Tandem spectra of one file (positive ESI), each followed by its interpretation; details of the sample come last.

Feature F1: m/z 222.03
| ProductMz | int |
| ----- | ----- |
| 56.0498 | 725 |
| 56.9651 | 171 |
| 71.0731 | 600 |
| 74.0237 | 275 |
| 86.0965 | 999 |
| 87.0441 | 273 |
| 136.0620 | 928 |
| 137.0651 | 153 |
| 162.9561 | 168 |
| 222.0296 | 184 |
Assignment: Small ions: 56.0498 C3H6N+. No confident formula. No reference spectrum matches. Retention time: 21.8 min.

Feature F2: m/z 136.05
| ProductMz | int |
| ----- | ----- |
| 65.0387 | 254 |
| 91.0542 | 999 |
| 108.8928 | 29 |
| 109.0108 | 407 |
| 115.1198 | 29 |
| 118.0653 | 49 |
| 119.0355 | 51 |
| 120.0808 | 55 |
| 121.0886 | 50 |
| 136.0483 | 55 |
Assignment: Small ions: 91.0542 C7H7+, 65.0387 C5H5+. Often a marker: 91.0542 (benzyl or tropylium); isomers are possible. No confident formula. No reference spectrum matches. Retention time: 21.7 min.

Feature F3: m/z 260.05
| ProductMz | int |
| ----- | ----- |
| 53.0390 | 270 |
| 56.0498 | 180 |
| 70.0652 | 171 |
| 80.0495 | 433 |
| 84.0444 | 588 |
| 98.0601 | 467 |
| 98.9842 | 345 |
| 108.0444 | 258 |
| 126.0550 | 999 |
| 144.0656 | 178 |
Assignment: Small ions: 108.0444 C6H6NO+, 80.0495 C5H6N+, 56.0498 C3H6N+, 53.0390 C4H5+. No confident formula. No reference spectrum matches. Retention time: 21.6 min.

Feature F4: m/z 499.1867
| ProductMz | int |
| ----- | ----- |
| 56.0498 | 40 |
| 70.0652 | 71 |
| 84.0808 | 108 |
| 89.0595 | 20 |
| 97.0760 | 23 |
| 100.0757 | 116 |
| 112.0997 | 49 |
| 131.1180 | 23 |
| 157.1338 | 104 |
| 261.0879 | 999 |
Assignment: Small ions: 157.1338 C8H17N2O+, 100.0757 C5H10NO+, 84.0808 C5H10N+, 70.0652 C4H8N+. No confident formula. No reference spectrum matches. Retention time: 21.7 min.

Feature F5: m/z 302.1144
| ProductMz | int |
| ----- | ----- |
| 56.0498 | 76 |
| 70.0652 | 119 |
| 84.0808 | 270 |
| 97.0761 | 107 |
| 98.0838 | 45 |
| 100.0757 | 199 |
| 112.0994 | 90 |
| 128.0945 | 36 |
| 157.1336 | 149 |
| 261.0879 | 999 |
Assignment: Small ions: 100.0757 C5H10NO+, 97.0761 C5H9N2+, 84.0808 C5H10N+, 70.0652 C4H8N+, 56.0498 C3H6N+. Often a marker: 84.0808 (lysine or pipecolate immonium); isomers are possible. No confident formula. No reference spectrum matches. Retention time: 21.7 min.

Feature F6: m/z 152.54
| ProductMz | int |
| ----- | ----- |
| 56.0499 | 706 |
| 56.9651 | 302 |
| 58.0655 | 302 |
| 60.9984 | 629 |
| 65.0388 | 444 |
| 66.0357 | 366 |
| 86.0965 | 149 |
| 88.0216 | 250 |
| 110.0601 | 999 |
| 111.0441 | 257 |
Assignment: No confident formula. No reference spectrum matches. Retention time: 21.8 min.

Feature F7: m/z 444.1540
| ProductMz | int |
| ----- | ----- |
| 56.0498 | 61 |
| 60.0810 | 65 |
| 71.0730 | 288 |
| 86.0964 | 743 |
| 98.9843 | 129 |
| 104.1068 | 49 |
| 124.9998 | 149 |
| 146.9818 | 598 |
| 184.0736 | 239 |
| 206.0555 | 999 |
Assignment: Small ions: 86.0964 C5H12N+, 60.0810 C3H10N+, 56.0498 C3H6N+. No confident formula. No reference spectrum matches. Retention time: 21.7 min.

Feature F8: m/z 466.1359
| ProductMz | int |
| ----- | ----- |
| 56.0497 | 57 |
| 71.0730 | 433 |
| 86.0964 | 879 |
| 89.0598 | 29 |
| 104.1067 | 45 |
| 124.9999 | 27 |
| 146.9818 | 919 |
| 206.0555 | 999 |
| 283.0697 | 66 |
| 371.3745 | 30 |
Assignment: Small ions: 86.0964 C5H12N+, 56.0497 C3H6N+. Often a marker: 86.0964 (leucine or isoleucine immonium); isomers are possible. No confident formula. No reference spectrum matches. Retention time: 21.8 min.

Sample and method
Instrument: Q Exactive
Material: metabolite standard mixture 2 (amino acids, organic acids, sugars, lactones, carnitine, choline)
Method: MS/MS fragmentation, positive mode
Run type: standard
Project: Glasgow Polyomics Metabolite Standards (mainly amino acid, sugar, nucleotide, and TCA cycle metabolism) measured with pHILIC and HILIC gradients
Tags: Metabolite Standards, Reference Compounds, Amino acids, Sugars, TCA cycle intermediates, pHILIC
